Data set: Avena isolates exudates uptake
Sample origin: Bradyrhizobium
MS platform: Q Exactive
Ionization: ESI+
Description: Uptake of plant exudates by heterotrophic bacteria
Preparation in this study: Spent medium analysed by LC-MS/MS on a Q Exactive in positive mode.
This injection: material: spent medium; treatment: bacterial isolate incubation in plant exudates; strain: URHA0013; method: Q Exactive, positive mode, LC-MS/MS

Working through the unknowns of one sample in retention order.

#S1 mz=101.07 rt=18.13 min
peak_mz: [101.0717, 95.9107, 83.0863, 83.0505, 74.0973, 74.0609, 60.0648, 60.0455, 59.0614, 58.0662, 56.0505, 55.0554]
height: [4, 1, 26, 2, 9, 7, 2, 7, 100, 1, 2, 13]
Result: By mass alone: 74.0609 C3H8NO+. No confident formula. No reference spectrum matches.

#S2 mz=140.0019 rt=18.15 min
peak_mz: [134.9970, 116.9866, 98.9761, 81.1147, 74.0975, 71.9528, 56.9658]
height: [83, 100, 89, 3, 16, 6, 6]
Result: Likely inorganic or metal-containing ion.

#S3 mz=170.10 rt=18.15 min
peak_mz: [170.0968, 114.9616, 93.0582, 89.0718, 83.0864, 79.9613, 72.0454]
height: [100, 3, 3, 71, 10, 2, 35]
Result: By mass alone: 83.0864 C6H11+. No confident formula. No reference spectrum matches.

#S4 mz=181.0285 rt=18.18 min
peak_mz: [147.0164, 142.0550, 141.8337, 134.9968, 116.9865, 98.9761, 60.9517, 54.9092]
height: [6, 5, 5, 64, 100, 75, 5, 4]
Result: Likely inorganic or metal-containing ion.

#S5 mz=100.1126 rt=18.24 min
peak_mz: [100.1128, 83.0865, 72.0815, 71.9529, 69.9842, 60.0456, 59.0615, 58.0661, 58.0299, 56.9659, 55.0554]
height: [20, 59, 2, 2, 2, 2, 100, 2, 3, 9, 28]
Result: By mass alone: 83.0865 C6H11+. No confident formula. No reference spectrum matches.

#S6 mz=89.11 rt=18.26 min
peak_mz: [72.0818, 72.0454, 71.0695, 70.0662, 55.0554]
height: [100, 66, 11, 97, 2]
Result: By mass alone: 72.0818 C4H10N+. No confident formula. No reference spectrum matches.

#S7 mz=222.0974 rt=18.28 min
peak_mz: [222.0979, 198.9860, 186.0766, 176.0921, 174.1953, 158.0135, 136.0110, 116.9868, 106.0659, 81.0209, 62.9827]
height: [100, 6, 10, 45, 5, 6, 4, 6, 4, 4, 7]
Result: By mass alone: 106.0659 C7H8N+. No confident formula. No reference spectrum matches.

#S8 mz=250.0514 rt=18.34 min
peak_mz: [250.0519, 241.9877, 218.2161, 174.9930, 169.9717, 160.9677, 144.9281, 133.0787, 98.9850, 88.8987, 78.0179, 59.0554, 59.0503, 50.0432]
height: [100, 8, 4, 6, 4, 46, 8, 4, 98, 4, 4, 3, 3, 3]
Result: Likely inorganic or metal-containing ion.

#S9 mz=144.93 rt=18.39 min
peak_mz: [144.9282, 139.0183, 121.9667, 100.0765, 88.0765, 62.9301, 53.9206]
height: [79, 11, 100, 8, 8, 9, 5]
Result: Likely inorganic or metal-containing ion.

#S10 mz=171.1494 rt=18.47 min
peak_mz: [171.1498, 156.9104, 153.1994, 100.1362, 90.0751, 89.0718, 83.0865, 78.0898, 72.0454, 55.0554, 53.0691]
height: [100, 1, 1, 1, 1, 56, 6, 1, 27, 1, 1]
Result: By mass alone: 89.0718 C3H9N2O+, 83.0865 C6H11+, 72.0454 C3H6NO+. No confident formula. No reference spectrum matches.

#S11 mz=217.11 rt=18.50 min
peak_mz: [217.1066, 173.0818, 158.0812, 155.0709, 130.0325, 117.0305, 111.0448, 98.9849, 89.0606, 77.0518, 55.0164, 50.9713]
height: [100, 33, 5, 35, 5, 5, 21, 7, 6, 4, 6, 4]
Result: No confident formula. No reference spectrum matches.

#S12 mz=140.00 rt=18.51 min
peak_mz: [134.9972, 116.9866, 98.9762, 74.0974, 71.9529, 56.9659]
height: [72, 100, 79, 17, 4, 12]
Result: Likely inorganic or metal-containing ion.

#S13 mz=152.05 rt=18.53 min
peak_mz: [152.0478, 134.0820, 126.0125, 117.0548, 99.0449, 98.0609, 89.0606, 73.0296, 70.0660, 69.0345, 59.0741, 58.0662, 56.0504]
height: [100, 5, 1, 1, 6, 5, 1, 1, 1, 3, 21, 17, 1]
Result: By mass alone: 89.0606 C4H9O2+, 70.0660 C4H8N+, 56.0504 C3H6N+. No confident formula. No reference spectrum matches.

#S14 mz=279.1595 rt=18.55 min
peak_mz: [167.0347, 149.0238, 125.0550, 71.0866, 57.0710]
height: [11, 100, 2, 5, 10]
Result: No confident formula. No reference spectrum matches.

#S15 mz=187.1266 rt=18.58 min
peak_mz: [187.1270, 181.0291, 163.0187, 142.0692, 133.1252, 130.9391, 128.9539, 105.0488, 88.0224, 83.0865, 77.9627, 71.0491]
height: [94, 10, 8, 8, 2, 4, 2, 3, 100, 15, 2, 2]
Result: By mass alone: 83.0865 C6H11+. No confident formula. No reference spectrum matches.
